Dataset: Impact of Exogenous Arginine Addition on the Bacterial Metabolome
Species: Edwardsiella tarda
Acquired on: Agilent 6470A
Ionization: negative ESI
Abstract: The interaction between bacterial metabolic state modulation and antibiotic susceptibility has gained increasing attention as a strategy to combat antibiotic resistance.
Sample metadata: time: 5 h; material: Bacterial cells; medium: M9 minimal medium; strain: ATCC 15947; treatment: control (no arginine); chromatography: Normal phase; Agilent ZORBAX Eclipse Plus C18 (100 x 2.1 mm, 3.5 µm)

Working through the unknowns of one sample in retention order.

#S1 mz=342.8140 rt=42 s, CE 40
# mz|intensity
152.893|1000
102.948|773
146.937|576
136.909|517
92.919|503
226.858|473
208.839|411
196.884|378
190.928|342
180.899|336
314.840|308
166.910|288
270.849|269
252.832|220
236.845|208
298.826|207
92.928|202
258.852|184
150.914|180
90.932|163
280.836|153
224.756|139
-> Reads as inorganic or metal-containing ion. The spectrum may be mixed.

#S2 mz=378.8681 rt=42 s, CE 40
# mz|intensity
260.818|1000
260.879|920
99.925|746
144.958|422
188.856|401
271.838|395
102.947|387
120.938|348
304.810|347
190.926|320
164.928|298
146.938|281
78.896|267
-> Reads as inorganic or metal-containing ion. The spectrum may be mixed.

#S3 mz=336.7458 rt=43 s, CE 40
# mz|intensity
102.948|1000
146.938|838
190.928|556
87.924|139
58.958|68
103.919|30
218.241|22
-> Reads as inorganic or metal-containing ion. The spectrum may be mixed.

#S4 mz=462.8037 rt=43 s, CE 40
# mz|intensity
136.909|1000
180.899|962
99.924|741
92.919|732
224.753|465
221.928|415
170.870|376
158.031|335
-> Reads as inorganic or metal-containing ion.

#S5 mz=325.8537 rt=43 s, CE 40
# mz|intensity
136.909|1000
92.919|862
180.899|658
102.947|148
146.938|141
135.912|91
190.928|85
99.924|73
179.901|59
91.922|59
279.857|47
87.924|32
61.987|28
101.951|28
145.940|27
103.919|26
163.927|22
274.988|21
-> Reads as inorganic or metal-containing ion. The spectrum may be mixed.

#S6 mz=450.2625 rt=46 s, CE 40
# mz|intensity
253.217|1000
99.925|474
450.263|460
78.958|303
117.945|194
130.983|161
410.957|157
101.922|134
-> Likely formula C21H42NO7P ([M-H]-, ion C21H41NO7P-). This scan alone may not settle the call. The spectrum may be mixed.
Peaks:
  450.263 C21H41NO7P- (precursor)
  253.217 C16H29O2-
  78.958 O3P-

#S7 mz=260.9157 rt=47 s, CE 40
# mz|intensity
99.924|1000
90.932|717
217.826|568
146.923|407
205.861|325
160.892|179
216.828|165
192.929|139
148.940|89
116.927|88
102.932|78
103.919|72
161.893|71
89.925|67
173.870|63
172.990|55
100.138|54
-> Reads as inorganic or metal-containing ion.

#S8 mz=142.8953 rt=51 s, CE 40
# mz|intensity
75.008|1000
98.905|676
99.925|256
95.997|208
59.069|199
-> Losses from the precursor: CO2 to 98.905. No formula scored well. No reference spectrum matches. The spectrum may be mixed.

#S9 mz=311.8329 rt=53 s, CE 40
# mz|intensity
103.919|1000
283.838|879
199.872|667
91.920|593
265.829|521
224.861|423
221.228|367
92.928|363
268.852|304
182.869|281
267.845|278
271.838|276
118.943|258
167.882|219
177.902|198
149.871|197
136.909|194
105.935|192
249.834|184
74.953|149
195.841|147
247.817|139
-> Reads as inorganic or metal-containing ion. The spectrum may be mixed.

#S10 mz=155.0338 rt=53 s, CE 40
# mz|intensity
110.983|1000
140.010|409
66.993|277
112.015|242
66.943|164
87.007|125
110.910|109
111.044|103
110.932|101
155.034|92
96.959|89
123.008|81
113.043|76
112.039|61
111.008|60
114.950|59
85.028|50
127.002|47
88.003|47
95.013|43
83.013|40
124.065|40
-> No formula scored well. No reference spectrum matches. The spectrum may be mixed.

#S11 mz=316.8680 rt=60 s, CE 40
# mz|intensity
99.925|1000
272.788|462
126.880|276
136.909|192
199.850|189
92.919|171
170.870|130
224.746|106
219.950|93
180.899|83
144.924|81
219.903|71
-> Reads as inorganic or metal-containing ion. The spectrum may be mixed.

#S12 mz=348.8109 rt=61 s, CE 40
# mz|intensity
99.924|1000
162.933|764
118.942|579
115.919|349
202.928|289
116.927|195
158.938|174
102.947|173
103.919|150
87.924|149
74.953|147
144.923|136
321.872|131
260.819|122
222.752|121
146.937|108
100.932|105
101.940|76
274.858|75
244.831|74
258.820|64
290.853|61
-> Reads as inorganic or metal-containing ion. The spectrum may be mixed.

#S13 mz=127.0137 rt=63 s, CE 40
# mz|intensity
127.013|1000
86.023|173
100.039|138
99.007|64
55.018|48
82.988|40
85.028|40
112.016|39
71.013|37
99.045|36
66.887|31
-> No formula scored well. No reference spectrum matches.

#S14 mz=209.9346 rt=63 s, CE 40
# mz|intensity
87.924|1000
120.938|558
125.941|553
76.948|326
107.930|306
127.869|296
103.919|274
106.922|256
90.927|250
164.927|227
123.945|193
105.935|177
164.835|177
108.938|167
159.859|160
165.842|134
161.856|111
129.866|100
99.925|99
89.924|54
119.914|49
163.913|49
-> Reads as inorganic or metal-containing ion. The spectrum may be mixed.

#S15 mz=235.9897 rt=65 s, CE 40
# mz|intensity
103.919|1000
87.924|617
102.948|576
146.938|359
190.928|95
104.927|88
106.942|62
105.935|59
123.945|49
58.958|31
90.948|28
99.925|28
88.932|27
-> Reads as inorganic or metal-containing ion. The spectrum may be mixed.
